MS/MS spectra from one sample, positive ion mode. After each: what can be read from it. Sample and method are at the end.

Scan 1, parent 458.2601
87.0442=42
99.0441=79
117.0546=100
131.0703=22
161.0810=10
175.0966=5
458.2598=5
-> Tentatively COC(=O)CCOCCOCCOCCOCCOCCOCCOCC(=O)OC or a related isomer (C19H36O11, [M+NH4]+). Likely class: Carboxylic acids and derivatives. Estimated probability 0.51. Retention 336 s.
Ranked candidates for C19H36O11 [M+NH4]+: COC(=O)CCOCCOCCOCCOCCOCCOCCOCCC(=O)O: 0.22; COC(=O)CCOCCOCCOCCOCCOCCOCCOCC(=O)OC: 0.14; none of these: 0.64
Fragment ions: m/z 87.0442 C4H7O2+; m/z 99.0441 C5H7O2+; m/z 117.0546 C5H9O3+; m/z 131.0703 C6H11O3+; m/z 161.0810 C7H13O4+; m/z 175.0966 C8H15O4+; m/z 458.2598 C19H40NO11+ precursor

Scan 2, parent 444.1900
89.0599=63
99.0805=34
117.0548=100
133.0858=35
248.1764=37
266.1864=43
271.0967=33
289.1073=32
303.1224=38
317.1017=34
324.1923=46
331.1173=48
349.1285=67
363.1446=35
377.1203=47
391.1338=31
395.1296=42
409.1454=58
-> By mass alone: 133.0858 C6H13O3+, 117.0548 C5H9O3+, 99.0805 C6H11O+, 89.0599 C4H9O2+. Possible markers: 133.0858 (polyethylene glycol unit), 89.0599 (polyethylene glycol unit). Candidate ion formulas, none certain: C19H31N3O7P+ (score 0.24, explains 76%). Retention 337 s.

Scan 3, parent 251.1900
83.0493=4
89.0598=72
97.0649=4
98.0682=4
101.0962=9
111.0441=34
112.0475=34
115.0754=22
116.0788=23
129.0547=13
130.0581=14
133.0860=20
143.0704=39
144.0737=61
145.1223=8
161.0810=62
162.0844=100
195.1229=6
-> By mass alone: 101.0962 C6H13O+. Retention 338 s.

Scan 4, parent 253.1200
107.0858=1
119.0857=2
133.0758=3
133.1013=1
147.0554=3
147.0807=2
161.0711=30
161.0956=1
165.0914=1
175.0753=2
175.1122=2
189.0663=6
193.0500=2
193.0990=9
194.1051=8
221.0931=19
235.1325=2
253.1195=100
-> Neutral losses: CH4O to 221.0931, C2H4O2 to 193.0990. By mass alone: 133.0758 C8H9N2+, 119.0857 C9H11+. Retention 338 s.

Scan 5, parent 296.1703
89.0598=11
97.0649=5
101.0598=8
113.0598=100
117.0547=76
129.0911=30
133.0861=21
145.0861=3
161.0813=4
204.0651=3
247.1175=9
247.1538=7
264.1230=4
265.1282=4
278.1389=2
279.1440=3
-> Candidate ion formulas, none certain: C12H26NO7+ (score 0.76, explains 87%). If right, neutral C12H22O7, [M+NH4]+. If C12H26NO7+: fragments: 247.1175 C11H19O6+, 161.0813 C7H13O4+, 133.0861 C6H13O3+, 129.0911 C7H13O2+, 117.0547 C5H9O3+, 113.0598 C6H9O2+, 101.0598 C5H9O2+, 97.0649 C6H9O+, 89.0598 C4H9O2+. Retention 339 s.

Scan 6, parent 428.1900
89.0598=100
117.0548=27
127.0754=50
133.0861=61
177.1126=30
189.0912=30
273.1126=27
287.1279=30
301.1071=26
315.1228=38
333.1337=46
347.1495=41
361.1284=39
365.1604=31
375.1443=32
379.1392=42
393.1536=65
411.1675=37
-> Neutral losses: H2O + NH3 to 393.1536. By mass alone: 133.0861 C6H13O3+, 127.0754 C7H11O2+, 117.0548 C5H9O3+, 89.0598 C4H9O2+. Possible markers: 133.0861 (polyethylene glycol unit), 89.0598 (polyethylene glycol unit). Retention 340 s.

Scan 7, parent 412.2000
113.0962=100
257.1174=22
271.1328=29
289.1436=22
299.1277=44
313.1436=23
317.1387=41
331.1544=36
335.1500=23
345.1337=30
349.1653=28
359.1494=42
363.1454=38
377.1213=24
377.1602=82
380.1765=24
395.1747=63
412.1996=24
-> By mass alone: 113.0962 C7H13O+. Retention 340 s.

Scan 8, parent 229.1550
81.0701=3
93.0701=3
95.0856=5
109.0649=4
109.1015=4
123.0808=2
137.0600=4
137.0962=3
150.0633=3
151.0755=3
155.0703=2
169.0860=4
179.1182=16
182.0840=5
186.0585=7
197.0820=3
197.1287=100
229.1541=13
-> Tentatively Desthiobiotin methyl ester, COC(=O)CCCCCC1NC(=O)NC1C or a related isomer (C11H20N2O3, [M+H]+). Estimated probability 0.50. Retention 342 s.
Ranked candidates for C11H20N2O3 [M+H]+: Desthiobiotin methyl ester, COC(=O)CCCCCC1NC(=O)NC1C: 0.27; none of these: 0.73
Fragment ions: m/z 95.0856 C7H11+; m/z 109.0649 C7H9O+; m/z 169.0860 C9H13O3+ (loss of C2H8N2); m/z 179.1182 C10H15N2O+ (loss of CH6O2); m/z 197.1287 C10H17N2O2+ (loss of CH4O); m/z 229.1541 C11H21N2O3+ precursor

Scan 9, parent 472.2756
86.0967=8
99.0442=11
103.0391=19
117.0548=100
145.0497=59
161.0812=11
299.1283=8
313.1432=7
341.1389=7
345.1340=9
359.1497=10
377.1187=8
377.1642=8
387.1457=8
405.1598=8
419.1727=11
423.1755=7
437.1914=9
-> Best ion formula, uncertain: C20H42NO11+. Estimated probability 0.56. Retention 342 s.
Fragment ions: m/z 99.0442 C5H7O2+; m/z 103.0391 C4H7O3+; m/z 117.0548 C5H9O3+; m/z 145.0497 C6H9O4+; m/z 161.0812 C7H13O4+

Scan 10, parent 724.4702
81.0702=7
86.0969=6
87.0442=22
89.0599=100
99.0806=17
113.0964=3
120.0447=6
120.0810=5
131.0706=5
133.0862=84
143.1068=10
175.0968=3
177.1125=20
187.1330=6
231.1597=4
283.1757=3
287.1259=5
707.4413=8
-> C32H70NO16+; most likely C32H66O16 as [M+NH4]+. No structure assigned. Estimated probability 0.79. Retention 343 s.
Fragment ions: m/z 81.0702 C6H9+; m/z 87.0442 C4H7O2+; m/z 89.0599 C4H9O2+; m/z 99.0806 C6H11O+; m/z 131.0706 C6H11O3+; m/z 133.0862 C6H13O3+; m/z 143.1068 C8H15O2+; m/z 177.1125 C8H17O4+; m/z 187.1330 C10H19O3+; m/z 707.4413 C32H67O16+ (loss of NH3)

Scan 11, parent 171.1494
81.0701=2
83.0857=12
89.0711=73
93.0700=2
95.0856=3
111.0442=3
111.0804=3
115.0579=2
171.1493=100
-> C9H19N2O+; most likely C9H18N2O as [M+H]+. No structure assigned. Estimated probability 0.89. Retention 344 s.
Ranked candidates for C9H18N2O [M+H]+: 3-Cyclohexyl-1,1-dimethylurea, CN(C)C(=O)NC1CCCCC1: 0.14; 1-Cyclohexyl-3-ethylurea, CCNC(=O)NC1CCCCC1: 0.05; none of these: 0.81
Fragment ions: m/z 83.0857 C6H11+ (loss of C3H8N2O); m/z 89.0711 C3H9N2O+ (loss of C6H10); m/z 111.0804 C7H11O+ (loss of C2H8N2); m/z 171.1493 C9H19N2O+ precursor

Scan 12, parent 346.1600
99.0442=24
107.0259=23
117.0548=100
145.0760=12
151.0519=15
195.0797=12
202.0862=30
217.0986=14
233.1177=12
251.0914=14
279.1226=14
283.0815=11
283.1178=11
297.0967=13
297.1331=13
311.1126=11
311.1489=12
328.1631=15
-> By mass alone: 145.0760 C9H9N2+, 117.0548 C5H9O3+, 99.0442 C5H7O2+. Retention 344 s.

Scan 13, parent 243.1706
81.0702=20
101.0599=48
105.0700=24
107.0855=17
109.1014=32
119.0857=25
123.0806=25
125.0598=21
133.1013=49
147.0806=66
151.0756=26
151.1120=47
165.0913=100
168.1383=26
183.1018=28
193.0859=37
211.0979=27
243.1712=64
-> Best ion formula, uncertain: C12H23N2O3+. A better scan would help confirm this. Estimated probability 0.71. Retention 345 s.
Fragment ions: m/z 81.0702 C6H9+; m/z 101.0599 C5H9O2+; m/z 105.0700 C8H9+; m/z 107.0855 C8H11+; m/z 109.1014 C8H13+; m/z 119.0857 C9H11+; m/z 123.0806 C8H11O+; m/z 125.0598 C7H9O2+; m/z 133.1013 C10H13+; m/z 147.0806 C10H11O+ (loss of C2H12N2O2); m/z 151.0756 C9H11O2+ (loss of C3H12N2O); m/z 151.1120 C10H15O+ (loss of C2H8N2O2); m/z 165.0913 C10H13O2+ (loss of C2H10N2O); m/z 168.1383 C10H18NO+ (loss of C2H5NO2); m/z 183.1018 C10H15O3+ (loss of C2H8N2); m/z 243.1712 C12H23N2O3+ precursor

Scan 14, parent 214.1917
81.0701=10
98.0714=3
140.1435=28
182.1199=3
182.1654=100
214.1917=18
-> C11H24N3O+; most likely C11H23N3O as [M+H]+. No structure assigned. A better scan would help confirm this. Estimated probability 0.81. Retention 345 s.
Fragment ions: m/z 81.0701 C6H9+; m/z 140.1435 C9H18N+ (loss of C2H6N2O); m/z 182.1654 C10H20N3+ (loss of CH4O); m/z 214.1917 C11H24N3O+ precursor

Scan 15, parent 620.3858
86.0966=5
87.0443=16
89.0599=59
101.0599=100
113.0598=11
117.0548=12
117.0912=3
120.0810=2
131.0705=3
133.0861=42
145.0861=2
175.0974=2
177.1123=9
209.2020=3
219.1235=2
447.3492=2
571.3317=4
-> Tentatively CCOC(=O)CCOCCOCCOCCOCCOCCOCCOCCOCCOCCOCCOCCO (C27H54O14, [M+NH4]+). Estimated probability 0.51. Retention 345 s.
Ranked candidates for C27H54O14 [M+NH4]+: CCOC(=O)CCOCCOCCOCCOCCOCCOCCOCCOCCOCCOCCOCCO: 0.51; CCC(=O)OCCOCCOCCOCCOCCOCCOCCOCCOCCOCCOCCOCCO (in silico): 0.03; none of these: 0.46
Fragment ions: m/z 87.0443 C4H7O2+; m/z 89.0599 C4H9O2+; m/z 101.0599 C5H9O2+; m/z 113.0598 C6H9O2+; m/z 117.0548 C5H9O3+; m/z 133.0861 C6H13O3+; m/z 177.1123 C8H17O4+

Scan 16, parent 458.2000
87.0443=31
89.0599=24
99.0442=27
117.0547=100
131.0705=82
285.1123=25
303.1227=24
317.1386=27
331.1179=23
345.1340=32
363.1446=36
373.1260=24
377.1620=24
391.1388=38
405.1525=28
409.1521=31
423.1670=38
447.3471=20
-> By mass alone: 131.0705 C6H11O3+, 117.0547 C5H9O3+, 99.0442 C5H7O2+, 89.0599 C4H9O2+, 87.0443 C4H7O2+. Possible markers: 89.0599 (polyethylene glycol unit). Retention 346 s.

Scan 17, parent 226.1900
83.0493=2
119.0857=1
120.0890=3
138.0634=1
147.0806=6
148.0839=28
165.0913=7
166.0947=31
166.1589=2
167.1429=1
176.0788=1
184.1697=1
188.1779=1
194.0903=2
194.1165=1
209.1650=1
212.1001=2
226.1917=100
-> By mass alone: 166.1589 C11H20N+, 83.0493 C5H7O+. Retention 348 s.

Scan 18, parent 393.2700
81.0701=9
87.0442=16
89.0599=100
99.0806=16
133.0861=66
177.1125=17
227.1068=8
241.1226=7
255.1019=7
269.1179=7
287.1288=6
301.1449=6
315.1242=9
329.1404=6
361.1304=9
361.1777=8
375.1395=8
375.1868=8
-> By mass alone: 133.0861 C6H13O3+, 99.0806 C6H11O+, 89.0599 C4H9O2+, 87.0442 C4H7O2+, 81.0701 C6H9+. Possible markers: 133.0861 (polyethylene glycol unit), 89.0599 (polyethylene glycol unit). Retention 349 s.

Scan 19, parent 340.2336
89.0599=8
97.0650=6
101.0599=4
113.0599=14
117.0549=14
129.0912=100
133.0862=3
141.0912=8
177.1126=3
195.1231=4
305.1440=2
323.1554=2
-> C15H34NO7+; most likely C15H30O7 as [M+NH4]+. No structure assigned. A better scan would help confirm this. Estimated probability 0.86. Retention 350 s.
Fragment ions: m/z 89.0599 C4H9O2+; m/z 97.0650 C6H9O+; m/z 113.0599 C6H9O2+; m/z 117.0549 C5H9O3+; m/z 129.0912 C7H13O2+; m/z 141.0912 C8H13O2+

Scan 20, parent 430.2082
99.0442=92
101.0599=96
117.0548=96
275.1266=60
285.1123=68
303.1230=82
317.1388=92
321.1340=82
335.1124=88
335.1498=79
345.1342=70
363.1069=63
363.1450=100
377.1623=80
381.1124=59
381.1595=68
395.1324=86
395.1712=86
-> Composition C20H32NO9+; not identified further. A better scan would help confirm this. Estimated probability 0.96. Retention 350 s.
Fragment ions: m/z 99.0442 C5H7O2+; m/z 101.0599 C5H9O2+; m/z 117.0548 C5H9O3+; m/z 285.1123 C17H17O4+; m/z 303.1230 C17H19O5+; m/z 317.1388 C18H21O5+; m/z 321.1340 C17H21O6+; m/z 335.1124 C17H19O7+ (loss of C3H13NO2); m/z 335.1498 C18H23O6+ (loss of C2H9NO3); m/z 345.1342 C19H21O6+ (loss of CH11NO3); m/z 363.1450 C19H23O7+ (loss of CH9NO2); m/z 395.1712 C20H27O8+ (loss of H2O + NH3)

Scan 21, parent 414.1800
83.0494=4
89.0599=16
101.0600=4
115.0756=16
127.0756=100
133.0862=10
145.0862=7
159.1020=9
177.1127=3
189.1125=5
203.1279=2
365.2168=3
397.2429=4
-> By mass alone: 159.1020 C8H15O3+, 145.0862 C7H13O3+, 133.0862 C6H13O3+, 127.0756 C7H11O2+, 115.0756 C6H11O2+, 89.0599 C4H9O2+. Possible markers: 89.0599 (polyethylene glycol unit). Candidate ion formulas, none certain: C16H32NO9S+ (score 0.43, explains 82%); C16H34NO7P2+ (score 0.09, explains 87%). Retention 352 s.

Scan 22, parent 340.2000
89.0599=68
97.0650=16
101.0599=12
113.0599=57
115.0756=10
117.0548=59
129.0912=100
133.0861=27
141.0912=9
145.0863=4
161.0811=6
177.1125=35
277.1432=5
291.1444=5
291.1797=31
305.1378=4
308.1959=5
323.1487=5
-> By mass alone: 161.0811 C7H13O4+, 141.0912 C8H13O2+, 133.0861 C6H13O3+, 129.0912 C7H13O2+, 117.0548 C5H9O3+, 115.0756 C6H11O2+, 113.0599 C6H9O2+, 101.0599 C5H9O2+, 97.0650 C6H9O+, 89.0599 C4H9O2+. Possible markers: 133.0861 (polyethylene glycol unit), 89.0599 (polyethylene glycol unit). Retention 353 s.

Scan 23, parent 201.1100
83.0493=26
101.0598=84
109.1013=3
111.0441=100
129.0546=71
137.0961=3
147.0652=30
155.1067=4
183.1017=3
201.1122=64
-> Best ion formula, uncertain: C10H17O4+. Estimated probability 0.83. Retention 356 s.
Fragment ions: m/z 83.0493 C5H7O+; m/z 101.0598 C5H9O2+; m/z 111.0441 C6H7O2+ (loss of C4H10O2); m/z 129.0546 C6H9O3+ (loss of C4H8O); m/z 147.0652 C6H11O4+ (loss of C4H6); m/z 201.1122 C10H17O4+ precursor

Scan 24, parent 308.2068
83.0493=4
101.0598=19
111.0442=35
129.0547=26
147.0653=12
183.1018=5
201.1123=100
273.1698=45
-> Composition C14H30NO6+; not identified further. Likely class: Fatty Acyls. Estimated probability 0.99. Retention 357 s.
Fragment ions: m/z 83.0493 C5H7O+; m/z 101.0598 C5H9O2+; m/z 111.0442 C6H7O2+; m/z 129.0547 C6H9O3+; m/z 147.0653 C6H11O4+; m/z 273.1698 C14H25O5+ (loss of H2O + NH3)

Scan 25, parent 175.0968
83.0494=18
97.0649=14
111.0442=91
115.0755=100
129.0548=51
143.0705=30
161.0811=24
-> Likely Dimethyl adipate, COC(=O)CCCCC(=O)OC (C8H14O4, [M+H]+). Estimated probability 0.75. Retention 358 s.
Ranked candidates for C8H14O4 [M+H]+: Dimethyl adipate, COC(=O)CCCCC(=O)OC: 0.75; none of these: 0.25
Fragment ions: m/z 83.0494 C5H7O+ (loss of C3H8O3); m/z 97.0649 C6H9O+ (loss of C2H6O3); m/z 111.0442 C6H7O2+ (loss of C2H8O2); m/z 115.0755 C6H11O2+ (loss of C2H4O2); m/z 129.0548 C6H9O3+ (loss of C2H6O); m/z 143.0705 C7H11O3+ (loss of CH4O); m/z 161.0811 C7H13O4+ (loss of CH2)

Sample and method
Source given for the study: environmental samples
Instrument: Q Exactive
Preparation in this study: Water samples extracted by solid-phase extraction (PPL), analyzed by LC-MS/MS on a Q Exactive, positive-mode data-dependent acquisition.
Setting: coral reef, Moorea
Material: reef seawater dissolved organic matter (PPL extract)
Extract: solid-phase extraction (PPL)
Study: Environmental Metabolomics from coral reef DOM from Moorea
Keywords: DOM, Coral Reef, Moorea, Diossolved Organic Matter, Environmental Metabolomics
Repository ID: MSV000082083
